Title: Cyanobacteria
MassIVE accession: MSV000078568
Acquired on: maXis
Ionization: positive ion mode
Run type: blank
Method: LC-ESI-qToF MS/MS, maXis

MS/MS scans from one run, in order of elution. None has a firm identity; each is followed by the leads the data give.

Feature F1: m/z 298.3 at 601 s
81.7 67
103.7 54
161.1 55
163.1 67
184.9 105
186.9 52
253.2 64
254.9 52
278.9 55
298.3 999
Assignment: The ion is C19H40NO+. This scan alone may not settle the call.

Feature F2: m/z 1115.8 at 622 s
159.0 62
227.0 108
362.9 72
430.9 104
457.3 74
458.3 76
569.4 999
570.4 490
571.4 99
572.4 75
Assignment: The ion is C66H108NaO12+. Another ion of the same compound would help confirm this.

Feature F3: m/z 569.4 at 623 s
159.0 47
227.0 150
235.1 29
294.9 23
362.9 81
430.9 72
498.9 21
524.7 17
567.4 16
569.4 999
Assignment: Best ion formula, uncertain: C33H54NaO6+. Another ion of the same compound would help confirm this.

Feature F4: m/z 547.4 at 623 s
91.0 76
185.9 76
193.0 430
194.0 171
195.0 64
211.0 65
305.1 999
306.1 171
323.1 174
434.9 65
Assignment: Best ion formula, uncertain: C33H55O6+. This scan alone may not settle the call. Confidence 0.84.
Chance of each structure for C33H54O6 [M+H]+: Tris(2-ethylhexyl)trimellitate, CCCCC(CC)COC(=O)c1ccc(C(=O)OCC(CC)CCCC)c(C(=O)OCC(CC)CCCC)c1: 0.14 | trioctyl benzene-1,2,4-tricarboxylate, CCCCCCCCOC(=O)c1ccc(C(=O)OCCCCCCCC)c(C(=O)OCCCCCCCC)c1: 0.11 | tris(6-methylheptyl) benzene-1,2,4-tricarboxylate, CC(C)CCCCCOC(=O)c1ccc(C(=O)OCCCCCC(C)C)c(C(=O)OCCCCCC(C)C)c1: 0.03 | CCCCCC(C)COC(=O)c1ccc(C(=O)OCCC(C)CCCC)c(C(=O)OCCCCC(C)CC)c1: 0.03 | other: 0.69

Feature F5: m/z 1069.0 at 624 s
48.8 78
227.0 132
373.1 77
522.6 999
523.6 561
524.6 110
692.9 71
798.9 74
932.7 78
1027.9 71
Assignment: Best ion formula, uncertain: C69H130NO6+. This scan alone may not settle the call.

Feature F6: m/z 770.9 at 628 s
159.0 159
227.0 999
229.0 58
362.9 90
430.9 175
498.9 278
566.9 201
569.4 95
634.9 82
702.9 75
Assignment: Reads as salt cluster ion (C11H7O18F6Na10+). This scan alone may not settle the call. Confidence 0.88.

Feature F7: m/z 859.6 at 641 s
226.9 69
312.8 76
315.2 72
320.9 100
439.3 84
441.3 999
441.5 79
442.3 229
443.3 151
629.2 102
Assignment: The ion is C52H84NaO8+. This scan alone may not settle the call. Confidence 0.97.

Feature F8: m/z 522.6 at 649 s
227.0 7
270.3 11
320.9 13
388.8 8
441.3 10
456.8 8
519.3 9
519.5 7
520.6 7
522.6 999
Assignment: Best ion formula, uncertain: C36H76N+. This scan alone may not settle the call.

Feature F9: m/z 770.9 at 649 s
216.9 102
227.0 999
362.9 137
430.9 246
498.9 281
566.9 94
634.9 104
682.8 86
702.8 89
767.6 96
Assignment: Reads as salt cluster ion (C11H7O18F6Na10+). This scan alone may not settle the call. Confidence 0.88.

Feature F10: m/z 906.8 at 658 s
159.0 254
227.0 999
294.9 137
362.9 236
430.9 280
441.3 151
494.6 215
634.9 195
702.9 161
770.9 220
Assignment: Reads as salt cluster ion (C13H13O26Na14+). This scan alone may not settle the call. Confidence 0.88.

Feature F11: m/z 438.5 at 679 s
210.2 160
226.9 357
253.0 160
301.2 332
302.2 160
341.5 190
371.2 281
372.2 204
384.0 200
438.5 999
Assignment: Best ion formula, uncertain: C30H64N+. This scan alone may not settle the call.

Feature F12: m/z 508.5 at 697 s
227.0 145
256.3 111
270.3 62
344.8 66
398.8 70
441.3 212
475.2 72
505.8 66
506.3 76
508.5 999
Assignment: Best ion formula, uncertain: C34H70NO+. This scan alone may not settle the call.

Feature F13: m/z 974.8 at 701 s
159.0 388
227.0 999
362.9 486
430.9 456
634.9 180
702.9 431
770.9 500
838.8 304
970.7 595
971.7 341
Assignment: Best ion formula, uncertain: C63H108NO6+. This scan alone may not settle the call.

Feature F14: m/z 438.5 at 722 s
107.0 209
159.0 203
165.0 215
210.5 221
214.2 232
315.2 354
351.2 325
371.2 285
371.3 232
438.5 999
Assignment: Best ion formula, uncertain: C30H64N+. This scan alone may not settle the call.

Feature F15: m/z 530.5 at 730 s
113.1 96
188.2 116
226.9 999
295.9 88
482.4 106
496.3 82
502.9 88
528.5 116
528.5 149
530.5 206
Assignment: Best ion formula, uncertain: C34H69NNaO+. Another ion of the same compound would help confirm this.

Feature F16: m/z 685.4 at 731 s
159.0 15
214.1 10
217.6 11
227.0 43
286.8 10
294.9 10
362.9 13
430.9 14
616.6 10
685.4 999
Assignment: Best ion formula, uncertain: C42H63NaO4P+. Another ion of the same compound would help confirm this.

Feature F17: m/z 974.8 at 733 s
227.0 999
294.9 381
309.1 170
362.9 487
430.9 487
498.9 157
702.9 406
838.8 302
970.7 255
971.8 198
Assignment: Best ion formula, uncertain: C63H108NO6+. This scan alone may not settle the call.

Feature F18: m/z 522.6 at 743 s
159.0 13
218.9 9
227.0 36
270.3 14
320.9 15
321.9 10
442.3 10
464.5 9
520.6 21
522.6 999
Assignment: Best ion formula, uncertain: C36H76N+. This scan alone may not settle the call.
